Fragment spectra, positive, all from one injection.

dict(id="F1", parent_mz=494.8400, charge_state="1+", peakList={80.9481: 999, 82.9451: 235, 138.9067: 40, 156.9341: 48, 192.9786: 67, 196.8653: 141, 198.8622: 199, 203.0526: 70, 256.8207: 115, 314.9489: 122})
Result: Likely inorganic or metal-containing ion. Retention 0.3 min.

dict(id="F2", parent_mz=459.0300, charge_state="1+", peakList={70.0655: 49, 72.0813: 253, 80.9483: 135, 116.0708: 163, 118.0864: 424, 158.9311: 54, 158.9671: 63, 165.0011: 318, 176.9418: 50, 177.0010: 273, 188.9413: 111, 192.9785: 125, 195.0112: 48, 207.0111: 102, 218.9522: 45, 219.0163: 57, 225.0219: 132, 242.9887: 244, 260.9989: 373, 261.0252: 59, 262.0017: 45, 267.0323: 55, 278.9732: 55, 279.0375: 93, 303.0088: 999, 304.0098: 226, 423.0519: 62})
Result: By mass alone: 118.0864 C5H12NO2+, 116.0708 C5H10NO2+, 72.0813 C4H10N+. No formula scored well. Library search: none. Retention 0.3 min.

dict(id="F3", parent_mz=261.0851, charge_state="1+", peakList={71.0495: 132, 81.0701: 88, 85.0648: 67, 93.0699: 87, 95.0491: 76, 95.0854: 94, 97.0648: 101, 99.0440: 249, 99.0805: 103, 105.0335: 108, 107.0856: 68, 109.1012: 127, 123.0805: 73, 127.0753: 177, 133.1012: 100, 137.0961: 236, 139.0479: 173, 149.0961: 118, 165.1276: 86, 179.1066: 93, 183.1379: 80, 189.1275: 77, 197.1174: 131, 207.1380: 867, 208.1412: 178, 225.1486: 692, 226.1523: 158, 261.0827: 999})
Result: By mass alone: 137.0961 C9H13O+, 127.0753 C7H11O2+, 123.0805 C8H11O+, 109.1012 C8H13+, 107.0856 C8H11+, 99.0805 C6H11O+, 99.0440 C5H7O2+, 97.0648 C6H9O+, 95.0854 C7H11+, 95.0491 C6H7O+, 93.0699 C7H9+, 85.0648 C5H9O+, 81.0701 C6H9+, 71.0495 C4H7O+. No formula scored well. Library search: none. Retention 2.3 min.

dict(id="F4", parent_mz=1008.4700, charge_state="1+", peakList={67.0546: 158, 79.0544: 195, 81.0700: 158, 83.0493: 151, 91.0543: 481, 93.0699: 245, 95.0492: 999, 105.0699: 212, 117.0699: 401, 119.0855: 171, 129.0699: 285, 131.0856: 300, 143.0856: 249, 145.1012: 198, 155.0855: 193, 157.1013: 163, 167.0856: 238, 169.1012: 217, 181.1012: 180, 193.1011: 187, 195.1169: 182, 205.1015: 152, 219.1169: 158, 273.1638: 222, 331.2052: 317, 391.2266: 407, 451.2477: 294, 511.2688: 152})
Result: By mass alone: 169.1012 C13H13+, 157.1013 C12H13+, 155.0855 C12H11+, 145.1012 C11H13+, 143.0856 C11H11+, 131.0856 C10H11+, 129.0699 C10H9+, 119.0855 C9H11+, 117.0699 C9H9+, 105.0699 C8H9+, 95.0492 C6H7O+, 93.0699 C7H9+, 91.0543 C7H7+, 83.0493 C5H7O+, 81.0700 C6H9+, 79.0544 C6H7+, 67.0546 C5H7+. Often a marker: 91.0543 (benzyl or tropylium); isomers are possible. No formula scored well. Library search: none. Retention 3.7 min.

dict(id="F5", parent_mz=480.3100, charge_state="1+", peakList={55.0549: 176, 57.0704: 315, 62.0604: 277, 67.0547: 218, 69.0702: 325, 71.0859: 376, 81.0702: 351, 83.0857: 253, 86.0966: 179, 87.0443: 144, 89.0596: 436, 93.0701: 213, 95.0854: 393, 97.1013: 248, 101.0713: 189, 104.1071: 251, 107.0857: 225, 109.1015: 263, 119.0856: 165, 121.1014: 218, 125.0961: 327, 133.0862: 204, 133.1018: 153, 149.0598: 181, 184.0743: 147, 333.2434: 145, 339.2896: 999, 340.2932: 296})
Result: Best ion formula, uncertain: C23H47NO7P+. Retention 4.2 min.
Peak assignments: m/z 55.0549 C4H7+; m/z 57.0704 C4H9+; m/z 62.0604 C2H8NO+; m/z 67.0547 C5H7+; m/z 69.0702 C5H9+; m/z 71.0859 C5H11+; m/z 81.0702 C6H9+; m/z 83.0857 C6H11+; m/z 86.0966 C5H12N+; m/z 87.0443 C4H7O2+; m/z 89.0596 C4H9O2+; m/z 93.0701 C7H9+; m/z 95.0854 C7H11+; m/z 97.1013 C7H13+; m/z 104.1071 C5H14NO+; m/z 107.0857 C8H11+; m/z 109.1015 C8H13+; m/z 119.0856 C9H11+; m/z 121.1014 C9H13+; m/z 125.0961 C8H13O+; m/z 133.0862 C6H13O3+; m/z 133.1018 C10H13+; m/z 149.0598 C9H9O2+; m/z 184.0743 C5H15NO4P+; m/z 333.2434 C21H33O3+ (loss of C2H14NO4P); m/z 339.2896 C21H39O3+ (loss of C2H8NO4P)

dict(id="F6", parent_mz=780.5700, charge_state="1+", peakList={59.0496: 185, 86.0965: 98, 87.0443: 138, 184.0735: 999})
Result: By mass alone: 87.0443 C4H7O2+, 86.0965 C5H12N+, 59.0496 C3H7O+. No formula scored well. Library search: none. Retention 6.2 min.

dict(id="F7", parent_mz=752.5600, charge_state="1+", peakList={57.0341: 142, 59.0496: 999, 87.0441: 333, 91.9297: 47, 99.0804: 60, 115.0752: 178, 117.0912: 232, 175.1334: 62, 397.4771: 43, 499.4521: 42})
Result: By mass alone: 117.0912 C6H13O2+, 99.0804 C6H11O+, 87.0441 C4H7O2+, 59.0496 C3H7O+, 57.0341 C3H5O+. Ranked ion formulas (unconfirmed): C50H74NO4+ 0.40. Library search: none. Retention 6.3 min.

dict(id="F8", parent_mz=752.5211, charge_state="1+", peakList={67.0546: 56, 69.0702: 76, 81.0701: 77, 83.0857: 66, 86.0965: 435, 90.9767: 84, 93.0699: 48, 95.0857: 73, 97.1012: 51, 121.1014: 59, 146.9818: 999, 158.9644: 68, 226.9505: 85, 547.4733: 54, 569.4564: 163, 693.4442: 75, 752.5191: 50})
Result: Likely the lipid PC 32:2 (C40H76NO8P, [M+Na]+). Retention 7.7 min.
Peak assignments: m/z 67.0546 C5H7+; m/z 69.0702 C5H9+; m/z 81.0701 C6H9+; m/z 83.0857 C6H11+; m/z 86.0965 C5H12N+; m/z 93.0699 C7H9+; m/z 95.0857 C7H11+; m/z 97.1012 C7H13+; m/z 121.1014 C9H13+; m/z 146.9818 C2H5NaO4P+; m/z 547.4733 C35H63O4+; m/z 693.4442 C37H67NaO8P+ (loss of C3H9N); m/z 752.5191 C40H76NNaO8P+ precursor

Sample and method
Species: Homo sapiens
Instrument: Q Exactive
Method: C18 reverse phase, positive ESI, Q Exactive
Time: day 4
Material: oral cavity swab
Extract: ethanol-water (9:1)
Keywords: SEED, untargeted metabolomics, fecal
